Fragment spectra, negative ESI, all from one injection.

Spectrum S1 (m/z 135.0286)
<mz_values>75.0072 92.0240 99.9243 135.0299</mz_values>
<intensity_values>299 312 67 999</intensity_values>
Tentative composition C5H3N4O-. The spectrum may be mixed. Elutes at 1.4 min. CE 30.

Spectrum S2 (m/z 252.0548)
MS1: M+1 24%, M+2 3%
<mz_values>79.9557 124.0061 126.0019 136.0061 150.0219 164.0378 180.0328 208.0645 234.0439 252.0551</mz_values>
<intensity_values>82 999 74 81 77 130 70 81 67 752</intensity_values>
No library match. No formula scored well. Elutes at 1.4 min. CE 30.

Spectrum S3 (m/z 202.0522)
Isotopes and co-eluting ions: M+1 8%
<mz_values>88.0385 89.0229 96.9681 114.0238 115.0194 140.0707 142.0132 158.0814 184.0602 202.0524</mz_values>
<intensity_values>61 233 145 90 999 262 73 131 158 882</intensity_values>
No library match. Ranked ion formulas (unconfirmed): C8H12NO3S- 0.57; C8H9FNO4- 0.19; C11H8NO3- 0.11. If right, neutral C8H13NO3S, [M-H]-. Assuming C8H12NO3S-: peaks explained: 158.0814 C7H12NO3-, 140.0707 C7H10NO2-, 89.0229 C3H5O3-, 88.0385 C3H6NO2-. Elutes at 1.4 min. CE 30.

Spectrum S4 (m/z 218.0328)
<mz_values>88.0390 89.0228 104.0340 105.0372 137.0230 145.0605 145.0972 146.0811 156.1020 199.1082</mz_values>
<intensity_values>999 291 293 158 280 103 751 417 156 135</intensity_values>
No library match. No formula scored well. Small ions: 104.0340 C3H6NO3-, 89.0228 C3H5O3-, 88.0390 C3H6NO2-. Commonly read as 89.0228 (lactate), though other structures fit. Elutes at 1.4 min. CE 30.

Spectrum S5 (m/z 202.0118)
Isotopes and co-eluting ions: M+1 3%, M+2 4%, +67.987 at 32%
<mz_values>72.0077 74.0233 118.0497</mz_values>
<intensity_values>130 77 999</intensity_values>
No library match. No formula scored well. Small ions: 74.0233 C2H4NO2-, 72.0077 C2H2NO2-. Elutes at 1.5 min. CE 30.

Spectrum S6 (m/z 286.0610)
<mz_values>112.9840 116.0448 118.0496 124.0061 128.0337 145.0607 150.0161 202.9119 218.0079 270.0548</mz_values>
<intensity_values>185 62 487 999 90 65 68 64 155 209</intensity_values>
C8H16NO8S-; most likely C8H17NO8S as [M-H]-. No structure assigned. A better scan would help confirm this. Elutes at 1.5 min. CE 30.
Annotated peaks: 118.0496 C4H8NO3- (C4H8O5S lost); 124.0061 C2H6NO3S- (C6H10O5 lost); 128.0337 C5H6NO3- (C3H10O5S lost)

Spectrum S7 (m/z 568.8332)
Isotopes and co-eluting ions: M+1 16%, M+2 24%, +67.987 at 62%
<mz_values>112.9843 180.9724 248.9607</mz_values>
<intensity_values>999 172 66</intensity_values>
Reads as inorganic or metal-containing ion. Elutes at 1.5 min. CE 30.

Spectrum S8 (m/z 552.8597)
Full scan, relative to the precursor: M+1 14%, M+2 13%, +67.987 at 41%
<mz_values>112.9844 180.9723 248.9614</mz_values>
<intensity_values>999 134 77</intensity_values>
Reads as inorganic or metal-containing ion. Elutes at 1.6 min. CE 30.

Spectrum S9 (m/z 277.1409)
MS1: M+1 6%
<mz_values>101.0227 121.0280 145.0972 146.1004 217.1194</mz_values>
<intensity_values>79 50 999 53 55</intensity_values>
Tentative composition C16H21O4-. Some main peaks are unassigned, so the spectrum may be mixed. Elutes at 1.6 min. CE 30.

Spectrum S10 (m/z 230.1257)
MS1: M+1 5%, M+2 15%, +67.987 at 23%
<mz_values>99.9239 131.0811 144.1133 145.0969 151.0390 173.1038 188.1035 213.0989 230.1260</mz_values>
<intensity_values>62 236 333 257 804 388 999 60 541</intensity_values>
C8H16N5O3-; most likely C8H17N5O3 as [M-H]-. No structure assigned. Class: Carboxylic acids and derivatives. A better scan would help confirm this. Elutes at 1.7 min. CE 30.
Annotated peaks: 131.0811 C5H11N2O2- (C3H5N3O lost); 144.1133 C6H14N3O- (C2H2N2O2 lost); 145.0969 C6H13N2O2- (C2H3N3O lost); 173.1038 C6H13N4O2- (C2H3NO lost); 188.1035 C7H14N3O3- (CH2N2 lost); 213.0989 C8H13N4O3- (NH3 lost); 230.1260 precursor
Candidates for C8H17N5O3 [M-H]-, with the chance of each: 0.40 Gly-Arg, N=C(N)NCCCC(NC(=O)CN)C(=O)O; 0.60 none of these

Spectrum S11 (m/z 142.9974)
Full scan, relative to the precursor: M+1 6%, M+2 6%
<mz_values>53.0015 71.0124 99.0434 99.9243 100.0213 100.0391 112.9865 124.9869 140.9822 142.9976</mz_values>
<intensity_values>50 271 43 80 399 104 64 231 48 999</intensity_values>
Ion formula C5H3O5-; adduct and structure open. A better scan would help confirm this. Elutes at 1.8 min. CE 30.

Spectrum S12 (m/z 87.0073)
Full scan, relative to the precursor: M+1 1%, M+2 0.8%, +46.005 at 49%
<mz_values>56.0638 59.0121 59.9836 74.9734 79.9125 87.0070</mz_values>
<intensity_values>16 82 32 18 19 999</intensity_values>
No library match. Ranked ion formulas (unconfirmed): C3H3O3- 0.73. If right, neutral C3H4O3, [M-H]-. Losses from the precursor: CO to 59.0121. Small ions: 59.0121 C2H3O2-. Elutes at 1.9 min. CE 30.

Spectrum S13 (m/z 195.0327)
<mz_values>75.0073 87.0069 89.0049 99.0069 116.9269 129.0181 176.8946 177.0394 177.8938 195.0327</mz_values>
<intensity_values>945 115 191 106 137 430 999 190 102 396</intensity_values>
C6H11O5S-; most likely C6H12O5S as [M-H]-. No structure assigned. The spectrum may be mixed. Elutes at 1.9 min. CE 30.
Annotated peaks: 75.0073 C2H3O3- (C4H8O2S lost); 87.0069 C3H3O3- (C3H8O2S lost); 89.0049 C3H5OS- (C3H6O4 lost); 99.0069 C4H3O3- (C2H8O2S lost); 129.0181 C5H5O4- (CH6OS lost); 195.0327 precursor
Candidates for C6H12O5S [M-H]-, with the chance of each: 0.17 CSCC(O)C(O)C(O)C(=O)O (in silico); 0.04 6-methylsulfanyloxane-2,3,4,5-tetrol, CSC1OC(O)C(O)C(O)C1O; 0.04 S-methyl (2R,3R,4R)-2,3,4,5-tetrahydroxypentanethioate, CSC(=O)C(O)C(O)C(O)CO; 0.75 none of these

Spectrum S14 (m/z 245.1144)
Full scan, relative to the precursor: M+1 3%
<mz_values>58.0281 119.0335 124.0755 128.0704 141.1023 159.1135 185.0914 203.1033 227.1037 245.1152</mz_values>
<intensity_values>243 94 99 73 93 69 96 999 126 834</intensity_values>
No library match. Ranked ion formulas (unconfirmed): C10H17N2O5- 0.83. If right, neutral C10H18N2O5, [M-H]-. Assuming C10H17N2O5-: peaks explained: 227.1037 C10H15N2O4-, 203.1033 C8H15N2O4-, 185.0914 C8H13N2O3-, 159.1135 C7H15N2O2-, 141.1023 C7H13N2O-, 128.0704 C6H10NO2-, 124.0755 C7H10NO-, 119.0335 C4H7O4-, 58.0281 C2H4NO-. Losses from the precursor: H2O to 227.1037, C2H2O to 203.1033. Elutes at 1.9 min. CE 30.

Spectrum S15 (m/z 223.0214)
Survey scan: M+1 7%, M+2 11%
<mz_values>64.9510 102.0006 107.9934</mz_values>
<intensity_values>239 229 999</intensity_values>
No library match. Ranked ion formulas (unconfirmed): C6H11N2O3S2- 0.88. If right, neutral C6H12N2O3S2, [M-H]-. Assuming C6H11N2O3S2-: main product ions: 107.9934 C2H6NS2-, 102.0006 C3H4NOS-, 64.9510 HS2-. Elutes at 2.0 min. CE 30.

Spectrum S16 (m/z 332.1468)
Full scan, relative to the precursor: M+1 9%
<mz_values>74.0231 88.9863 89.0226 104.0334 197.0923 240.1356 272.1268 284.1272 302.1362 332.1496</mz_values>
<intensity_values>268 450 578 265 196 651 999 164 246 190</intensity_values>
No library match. Ranked ion formulas (unconfirmed): C11H27NO8P- 0.35. Losses from the precursor: CH2O to 302.1362, C2H4O2 to 272.1268. Small ions: 104.0334 C3H6NO3-, 89.0226 C3H5O3-, 74.0231 C2H4NO2-. Commonly read as 89.0226 (lactate), 74.0231 (glycinate), though other structures fit. Elutes at 2.1 min. CE 30.

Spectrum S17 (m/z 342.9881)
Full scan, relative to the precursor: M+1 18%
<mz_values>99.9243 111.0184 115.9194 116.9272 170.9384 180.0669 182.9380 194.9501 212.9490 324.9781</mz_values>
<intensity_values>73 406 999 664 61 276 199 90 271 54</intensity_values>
Reads as inorganic or metal-containing ion. Elutes at 2.1 min. CE 30.

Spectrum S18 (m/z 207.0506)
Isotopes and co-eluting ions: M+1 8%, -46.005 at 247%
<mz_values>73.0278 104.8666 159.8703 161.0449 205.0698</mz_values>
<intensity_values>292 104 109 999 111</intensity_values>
Ion formula C7H11O7-; adduct and structure open. A better scan would help confirm this. Elutes at 2.4 min. CE 30.
Annotated peaks: 73.0278 C3H5O2- (C4H6O5 lost); 161.0449 C6H9O5- (CH2O2 lost)

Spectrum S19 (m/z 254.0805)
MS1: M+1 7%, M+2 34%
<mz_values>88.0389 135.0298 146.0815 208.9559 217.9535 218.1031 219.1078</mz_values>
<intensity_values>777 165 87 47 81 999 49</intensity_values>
Tentatively pantothenic acid, CC(C)(CO)C(O)C(=O)NCCC(=O)O (C9H17NO5, [M+Cl]-). Class: Organooxygen compounds. Elutes at 3.2 min. CE 30.
Annotated peaks: 88.0389 C3H6NO2- (C6H11ClO3 lost); 135.0298 C4H7O5- (C5H10ClN lost); 146.0815 C6H12NO3- (C3H5ClO2 lost); 218.1031 C9H16NO5- (HCl lost)
Candidates for C9H17NO5 [M+Cl]-, with the chance of each: 0.63 pantothenic acid, CC(C)(CO)C(O)C(=O)NCCC(=O)O; 0.37 none of these

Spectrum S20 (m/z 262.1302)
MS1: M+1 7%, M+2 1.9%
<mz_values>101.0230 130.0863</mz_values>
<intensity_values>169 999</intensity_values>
C11H20NO6-; most likely C11H21NO6 as [M-H]-. No structure assigned. Class: Carboxylic acids and derivatives. Elutes at 3.2 min. CE 30.
Annotated peaks: 101.0230 C4H5O3- (C7H15NO3 lost); 130.0863 C6H12NO2- (C5H8O4 lost)
Candidates for C11H21NO6 [M-H]-, with the chance of each: 0.12 CC(C)CC(NCC(=O)C(O)C(O)CO)C(=O)O; 0.05 CCC(C)C(NCC(=O)C(O)C(O)CO)C(=O)O; 0.83 none of these

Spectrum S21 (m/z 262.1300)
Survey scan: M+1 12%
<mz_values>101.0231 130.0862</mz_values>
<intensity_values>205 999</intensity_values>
C11H20NO6-; most likely C11H21NO6 as [M-H]-. No structure assigned. Class: Carboxylic acids and derivatives. A better scan would help confirm this. Elutes at 4.4 min. CE 30.
Annotated peaks: 101.0231 C4H5O3- (C7H15NO3 lost); 130.0862 C6H12NO2- (C5H8O4 lost)
Candidates for C11H21NO6 [M-H]-, with the chance of each: 0.16 CC(C)CC(NCC(=O)C(O)C(O)CO)C(=O)O; 0.05 CCC(C)C(NCC(=O)C(O)C(O)CO)C(=O)O; 0.79 none of these

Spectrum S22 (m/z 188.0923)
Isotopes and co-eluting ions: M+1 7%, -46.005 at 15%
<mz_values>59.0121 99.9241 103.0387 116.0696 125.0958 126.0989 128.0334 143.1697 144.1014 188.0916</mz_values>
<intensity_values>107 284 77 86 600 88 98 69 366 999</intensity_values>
Ion formula C8H14NO4-; adduct and structure open. Elutes at 5.4 min. CE 30.

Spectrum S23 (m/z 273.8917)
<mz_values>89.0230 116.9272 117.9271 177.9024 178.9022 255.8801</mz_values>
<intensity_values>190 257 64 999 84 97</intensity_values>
Reads as inorganic or metal-containing ion. Elutes at 5.6 min. CE 30.

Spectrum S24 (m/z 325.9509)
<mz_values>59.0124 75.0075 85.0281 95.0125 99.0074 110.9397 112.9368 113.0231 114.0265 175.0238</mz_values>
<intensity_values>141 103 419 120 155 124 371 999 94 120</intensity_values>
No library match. No formula scored well. Small ions: 75.0075 C2H3O3-, 59.0124 C2H3O2-. Elutes at 5.9 min. CE 30.

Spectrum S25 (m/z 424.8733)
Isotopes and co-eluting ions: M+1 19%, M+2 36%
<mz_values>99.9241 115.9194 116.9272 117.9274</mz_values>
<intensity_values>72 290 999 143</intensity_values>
Reads as inorganic or metal-containing ion. Elutes at 5.9 min. CE 30.

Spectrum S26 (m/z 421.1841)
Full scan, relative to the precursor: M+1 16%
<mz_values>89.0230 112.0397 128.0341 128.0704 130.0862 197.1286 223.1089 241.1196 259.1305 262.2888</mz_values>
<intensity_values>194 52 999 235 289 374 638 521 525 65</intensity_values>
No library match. No formula scored well. Losses from the precursor: C6H10O5 to 259.1305, C6H12O6 to 241.1196. Small ions: 89.0230 C3H5O3-. Commonly read as 89.0230 (lactate), though other structures fit. Elutes at 6.2 min. CE 30.

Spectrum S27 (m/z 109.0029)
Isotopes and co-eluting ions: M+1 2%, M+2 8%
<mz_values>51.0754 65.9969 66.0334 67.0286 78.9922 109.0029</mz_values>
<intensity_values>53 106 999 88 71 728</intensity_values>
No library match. No formula scored well. Losses from the precursor: HNCO to 65.9969. Elutes at 6.7 min. CE 30.

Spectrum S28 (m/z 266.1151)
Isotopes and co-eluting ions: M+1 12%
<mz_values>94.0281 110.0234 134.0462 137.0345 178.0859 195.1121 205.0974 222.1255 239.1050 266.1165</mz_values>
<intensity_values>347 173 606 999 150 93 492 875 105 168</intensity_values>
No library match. Ranked ion formulas (unconfirmed): C10H21NO5P- 0.13. Losses from the precursor: CO2 to 222.1255. Elutes at 7.1 min. CE 30.

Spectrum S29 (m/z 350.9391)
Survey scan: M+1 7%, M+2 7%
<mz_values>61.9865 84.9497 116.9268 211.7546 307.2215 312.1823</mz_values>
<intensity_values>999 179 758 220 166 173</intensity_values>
Reads as inorganic or metal-containing ion. Elutes at 7.9 min. CE 30.

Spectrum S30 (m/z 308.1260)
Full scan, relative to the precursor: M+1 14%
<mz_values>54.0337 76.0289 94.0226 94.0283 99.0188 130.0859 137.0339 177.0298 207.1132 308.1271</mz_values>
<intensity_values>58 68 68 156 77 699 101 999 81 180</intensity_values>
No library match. Ranked ion formulas (unconfirmed): C14H18N3O5- 0.20. Small ions: 54.0337 C3H4N-. Elutes at 7.9 min. CE 30.

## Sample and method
Source: Mus musculus
Mass spectrometer: Thermo Q Exactive Orbitrap
Preparation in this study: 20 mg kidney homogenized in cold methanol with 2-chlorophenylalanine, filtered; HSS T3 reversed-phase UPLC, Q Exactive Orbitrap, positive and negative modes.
Run details: time: day 21 after surgery; material: kidney; strain: C57BL/6; method: negative mode; treatment: sham surgery
Study: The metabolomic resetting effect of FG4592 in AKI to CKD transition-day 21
